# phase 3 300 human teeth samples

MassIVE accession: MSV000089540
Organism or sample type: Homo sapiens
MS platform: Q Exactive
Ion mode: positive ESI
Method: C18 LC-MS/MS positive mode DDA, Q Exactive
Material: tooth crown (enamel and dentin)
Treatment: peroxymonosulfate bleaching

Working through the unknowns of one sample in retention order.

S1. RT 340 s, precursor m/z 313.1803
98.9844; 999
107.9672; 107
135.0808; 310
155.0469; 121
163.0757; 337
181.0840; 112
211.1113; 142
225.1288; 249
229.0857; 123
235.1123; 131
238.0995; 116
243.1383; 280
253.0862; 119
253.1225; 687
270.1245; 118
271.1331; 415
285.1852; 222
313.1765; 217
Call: Ion C20H25O3+, likely [M+H]+ of C20H24O3; structure open. (p = 0.93).
Annotated peaks: 285.1852 = C19H25O2+ (loss of CO); 271.1331 = C17H19O3+ (loss of C3H6); 253.1225 = C17H17O2+ (loss of C3H8O); 243.1383 = C16H19O2+ (loss of C4H6O); 238.0995 = C16H14O2+•; 235.1123 = C17H15O+ (loss of C3H10O2); 229.0857 = C14H13O3+ (loss of C6H12); 225.1288 = C16H17O+ (loss of C4H8O2); 211.1113 = C15H15O+; 163.0757 = C10H11O2+; 135.0808 = C9H11O+

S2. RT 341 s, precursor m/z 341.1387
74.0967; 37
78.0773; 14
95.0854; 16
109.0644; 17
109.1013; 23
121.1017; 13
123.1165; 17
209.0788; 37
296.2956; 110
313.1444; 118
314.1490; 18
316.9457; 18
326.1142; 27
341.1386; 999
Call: The ion is C20H21O5+. This scan alone may not settle the call.

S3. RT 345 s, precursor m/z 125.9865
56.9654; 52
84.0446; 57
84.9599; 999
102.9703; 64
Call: Reads as calcium adduct ion (CaC3H4NO2+). (p = 0.65)

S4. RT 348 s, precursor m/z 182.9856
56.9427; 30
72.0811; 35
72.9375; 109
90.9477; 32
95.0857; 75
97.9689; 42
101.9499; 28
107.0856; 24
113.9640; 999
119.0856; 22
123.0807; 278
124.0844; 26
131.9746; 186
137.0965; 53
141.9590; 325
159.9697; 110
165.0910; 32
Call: Likely inorganic or metal-containing ion. (p = 0.80)

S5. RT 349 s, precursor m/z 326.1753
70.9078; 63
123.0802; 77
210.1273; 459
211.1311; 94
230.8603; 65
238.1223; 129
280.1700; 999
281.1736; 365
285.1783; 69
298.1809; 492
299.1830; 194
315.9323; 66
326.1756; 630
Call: Ion C20H24NO3+, likely [M+H]+ of C20H23NO3; structure open. (p = 0.90).
Annotated peaks: 326.1756 = C20H24NO3+ precursor; 298.1809 = C19H24NO2+ (loss of CO); 280.1700 = C19H22NO+ (loss of CH2O2); 238.1223 = C16H16NO+ (loss of C4H8O2); 210.1273 = C15H16N+; 123.0802 = C8H11O+

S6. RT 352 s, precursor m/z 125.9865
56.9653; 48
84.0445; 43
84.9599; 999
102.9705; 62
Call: Reads as calcium adduct ion (CaC3H4NO2+). (p = 0.65)

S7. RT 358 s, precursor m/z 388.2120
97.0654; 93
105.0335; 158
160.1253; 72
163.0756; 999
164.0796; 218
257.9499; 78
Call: Ion formula probably C22H30NO5+. (p = 0.90).
Annotated peaks: 163.0756 = C10H11O2+; 105.0335 = C7H5O+; 97.0654 = C6H9O+

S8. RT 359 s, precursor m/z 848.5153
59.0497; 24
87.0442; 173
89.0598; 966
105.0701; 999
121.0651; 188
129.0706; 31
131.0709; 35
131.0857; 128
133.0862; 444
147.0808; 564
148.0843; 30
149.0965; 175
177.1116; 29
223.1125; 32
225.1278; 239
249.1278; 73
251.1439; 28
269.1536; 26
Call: Ion C46H74NO13+, likely [M+NH4]+ of C46H70O13; structure open. (p = 0.72).
Chance of each structure for C46H70O13 [M+NH4]+: CC(OCCOCCOCCOCCOCCOCCOCCOCCOCCOCCOCCOCCOc1ccc(C(C)c2ccccc2)cc1)c1ccccc1 (in silico), p=11%; not listed, p=89%
Annotated peaks: 249.1278 = C18H17O+; 225.1278 = C16H17O+; 149.0965 = C10H13O+; 147.0808 = C10H11O+; 131.0857 = C10H11+; 121.0651 = C8H9O+; 105.0701 = C8H9+; 87.0442 = C4H7O2+
